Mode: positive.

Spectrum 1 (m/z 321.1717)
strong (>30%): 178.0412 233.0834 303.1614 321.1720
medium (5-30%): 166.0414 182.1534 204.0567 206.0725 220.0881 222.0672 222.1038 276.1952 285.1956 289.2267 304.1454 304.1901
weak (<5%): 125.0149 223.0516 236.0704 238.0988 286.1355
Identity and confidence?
Mass differences fit NH3 to 304.1454, H2O to 303.1614. Likely formula C18H25ClN2O ([M+H]+, ion C18H26ClN2O+). (p = 0.89). Retention time: 9.2 min.

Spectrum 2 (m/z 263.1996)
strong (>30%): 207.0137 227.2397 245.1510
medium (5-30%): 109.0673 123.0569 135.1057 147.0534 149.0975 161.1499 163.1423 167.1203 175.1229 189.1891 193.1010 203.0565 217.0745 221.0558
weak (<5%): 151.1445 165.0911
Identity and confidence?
Composition C17H27O2+; not identified further. This scan alone may not settle the call. Much of the strong signal is not assigned to this ion. Retention time: 8.5 min.

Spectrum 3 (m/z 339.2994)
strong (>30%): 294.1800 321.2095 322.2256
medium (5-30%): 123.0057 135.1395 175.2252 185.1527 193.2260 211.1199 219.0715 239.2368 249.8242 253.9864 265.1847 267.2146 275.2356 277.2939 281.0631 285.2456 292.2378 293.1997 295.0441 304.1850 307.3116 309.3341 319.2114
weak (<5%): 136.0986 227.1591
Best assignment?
Ion formula probably C20H39N2O2+. This scan alone may not settle the call. Much of the strong signal is not assigned to this ion. Retention time: 8.6 min.

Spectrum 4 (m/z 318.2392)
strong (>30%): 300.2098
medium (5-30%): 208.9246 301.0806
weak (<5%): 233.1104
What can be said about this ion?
Composition C18H33NNaO2+; not identified further. This ion alone may not settle the call. Retention time: 9.4 min.

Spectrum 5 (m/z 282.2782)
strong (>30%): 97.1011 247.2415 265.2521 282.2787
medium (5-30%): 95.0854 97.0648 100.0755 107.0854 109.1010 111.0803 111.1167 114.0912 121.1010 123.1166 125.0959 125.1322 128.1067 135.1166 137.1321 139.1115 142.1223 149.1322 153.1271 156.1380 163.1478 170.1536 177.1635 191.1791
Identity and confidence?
Mass differences fit NH3 to 265.2521, H2O + NH3 to 247.2415. A weak lead: FA 18:1 amide, C18H35NO, [M+H]+. (p = 0.53). Retention time: 8.4 min.

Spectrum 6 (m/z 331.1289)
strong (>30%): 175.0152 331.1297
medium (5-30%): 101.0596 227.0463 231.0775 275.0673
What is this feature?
Mass differences fit C4H8 to 275.0673. Ion formula probably C15H24O6P+. (p = 0.50). Retention time: 9.0 min.
Possible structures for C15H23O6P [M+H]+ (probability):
- CCCCOP(=O)(OCC1(CO)COC1)Oc1ccccc1 (in silico) 0.15
- none of these 0.85

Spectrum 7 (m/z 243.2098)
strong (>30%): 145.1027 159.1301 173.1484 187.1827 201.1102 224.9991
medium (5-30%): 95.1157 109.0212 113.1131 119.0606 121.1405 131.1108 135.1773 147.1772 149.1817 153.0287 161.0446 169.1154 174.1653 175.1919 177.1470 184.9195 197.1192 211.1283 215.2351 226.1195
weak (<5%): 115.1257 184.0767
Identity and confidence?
Composition C18H27+; not identified further. This scan alone may not settle the call. Much of the strong signal is not assigned to this ion. Retention time: 9.4 min.

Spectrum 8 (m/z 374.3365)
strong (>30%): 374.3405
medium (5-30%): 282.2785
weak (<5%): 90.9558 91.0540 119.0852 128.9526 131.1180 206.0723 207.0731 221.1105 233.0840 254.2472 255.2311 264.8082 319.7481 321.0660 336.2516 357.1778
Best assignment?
Small ions: 131.1180 C6H15N2O+, 119.0852 C9H11+, 91.0540 C7H7+. Possible markers: 91.0540 (benzyl or tropylium). Retention time: 9.0 min.

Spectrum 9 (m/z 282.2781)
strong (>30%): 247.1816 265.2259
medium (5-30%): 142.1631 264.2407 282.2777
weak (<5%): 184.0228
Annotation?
Ion formula probably C18H36NO+. Much of the strong signal is not assigned to this ion. Retention time: 9.5 min.

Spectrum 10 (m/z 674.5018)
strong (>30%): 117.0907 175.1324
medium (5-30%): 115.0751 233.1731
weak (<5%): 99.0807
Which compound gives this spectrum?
[M+NH4]+ of C33H68O12, probably PPG (11), CC(O)COC(C)COC(C)COC(C)COC(C)COC(C)COC(C)COC(C)COC(C)COC(C)COC(C)CO. Class: Organooxygen compounds. (p = 0.71). Retention time: 9.2 min.
Possible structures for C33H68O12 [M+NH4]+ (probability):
- PPG (11), CC(O)COC(C)COC(C)COC(C)COC(C)COC(C)COC(C)COC(C)COC(C)COC(C)COC(C)CO 0.71
- none of these 0.29

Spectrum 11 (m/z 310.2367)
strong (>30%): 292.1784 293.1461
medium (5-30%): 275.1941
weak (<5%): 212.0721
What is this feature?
Composition C18H32NO3+; not identified further. This scan alone may not settle the call. Much of the strong signal is not assigned to this ion. Retention time: 8.3 min.

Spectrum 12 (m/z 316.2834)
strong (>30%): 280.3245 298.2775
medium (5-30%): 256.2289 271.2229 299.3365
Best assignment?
Ion formula probably C18H38NO3+. Retention time: 9.0 min.

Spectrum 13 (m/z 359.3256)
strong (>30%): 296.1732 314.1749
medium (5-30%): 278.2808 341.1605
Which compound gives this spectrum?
Ion formula probably C20H43N2O3+. This scan alone may not settle the call. Much of the strong signal is not assigned to this ion. Retention time: 9.3 min.

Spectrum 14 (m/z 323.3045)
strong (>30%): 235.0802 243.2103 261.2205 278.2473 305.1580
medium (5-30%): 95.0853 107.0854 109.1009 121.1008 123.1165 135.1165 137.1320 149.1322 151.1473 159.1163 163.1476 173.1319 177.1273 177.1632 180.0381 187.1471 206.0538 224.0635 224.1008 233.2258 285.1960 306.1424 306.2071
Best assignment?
Mass differences fit C2H7N to 278.2473. Small ions: 163.1476 C12H19+, 149.1322 C11H17+, 123.1165 C9H15+, 109.1009 C8H13+, 95.0853 C7H11+. Retention time: 9.4 min.

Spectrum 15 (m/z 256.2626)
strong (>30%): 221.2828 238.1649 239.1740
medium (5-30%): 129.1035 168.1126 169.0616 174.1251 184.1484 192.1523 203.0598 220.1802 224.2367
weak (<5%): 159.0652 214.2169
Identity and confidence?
Mass differences fit CH4O to 224.2367. Ion formula probably C16H34NO+. This scan alone may not settle the call. Retention time: 9.5 min.

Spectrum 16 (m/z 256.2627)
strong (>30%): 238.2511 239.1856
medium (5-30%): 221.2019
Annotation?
Ion formula probably C16H34NO+. This scan alone may not settle the call. Much of the strong signal is not assigned to this ion. Retention time: 8.4 min.

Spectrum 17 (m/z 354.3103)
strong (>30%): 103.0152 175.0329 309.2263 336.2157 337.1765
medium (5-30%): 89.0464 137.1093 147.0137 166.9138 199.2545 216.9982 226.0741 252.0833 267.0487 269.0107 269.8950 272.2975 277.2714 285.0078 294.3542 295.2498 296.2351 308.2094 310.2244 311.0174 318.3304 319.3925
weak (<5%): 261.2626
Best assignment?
Likely siloxane background ion. This scan alone may not settle the call. (p = 0.93). Retention time: 8.8 min.

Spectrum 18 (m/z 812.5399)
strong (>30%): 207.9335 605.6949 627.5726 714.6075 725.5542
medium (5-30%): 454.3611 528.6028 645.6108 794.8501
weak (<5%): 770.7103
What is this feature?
Ion formula probably C44H79NO10P+. Much of the strong signal is not assigned to this ion. Retention time: 8.7 min.

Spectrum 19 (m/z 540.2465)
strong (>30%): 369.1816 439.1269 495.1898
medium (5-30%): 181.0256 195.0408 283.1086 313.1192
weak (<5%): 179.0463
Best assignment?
Mass differences fit C2H7N to 495.1898. Tentative formulas, best first: C23H44NO9P2+ 0.43; C28H40NNaO6P+ 0.13. Retention time: 9.2 min.

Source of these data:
Organism or sample type: Mus musculus
MS platform: LTQ Orbitrap Velos
Study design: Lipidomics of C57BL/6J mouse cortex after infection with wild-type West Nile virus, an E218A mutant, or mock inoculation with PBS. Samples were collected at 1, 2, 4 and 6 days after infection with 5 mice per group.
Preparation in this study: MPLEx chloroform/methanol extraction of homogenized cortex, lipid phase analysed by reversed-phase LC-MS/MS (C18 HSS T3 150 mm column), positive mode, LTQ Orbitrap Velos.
Strain: C57BL/6J
Material: brain cortex
Time: 1 days
Method: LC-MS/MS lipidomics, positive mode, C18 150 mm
Extract: MPLEx chloroform/methanol, lipid phase
Treatment: West Nile virus E218A mutant
Data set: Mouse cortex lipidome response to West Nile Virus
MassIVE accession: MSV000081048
